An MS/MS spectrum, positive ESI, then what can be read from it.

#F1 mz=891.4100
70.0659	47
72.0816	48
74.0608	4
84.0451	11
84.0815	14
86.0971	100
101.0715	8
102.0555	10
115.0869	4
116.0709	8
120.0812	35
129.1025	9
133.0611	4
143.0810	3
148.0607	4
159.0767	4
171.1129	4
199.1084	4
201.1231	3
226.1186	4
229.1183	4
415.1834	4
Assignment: Small ions: 129.1025 C6H13N2O+, 116.0709 C5H10NO2+, 102.0555 C4H8NO2+, 101.0715 C4H9N2O+, 86.0971 C5H12N+, 84.0815 C5H10N+, 84.0451 C4H6NO+, 72.0816 C4H10N+, 70.0659 C4H8N+. RT 489 s.

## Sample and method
Species: Nostoc punctiforme
Instrument: Q Exactive
Study design: Nostoc punctiforme wild type and a pks2 knockout mutant were grown on nitrogen-replete (BG11) and nitrogen-free (BG110) agar. Colonies and surrounding agar were extracted to compare metabolite profiles between mutant and wild type.
Preparation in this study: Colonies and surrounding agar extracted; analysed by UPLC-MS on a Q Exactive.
Genotype: wild type
Strain: ATCC 29133 (PCC 73102)
Title: Nostoc punctiforme ATCC 29133
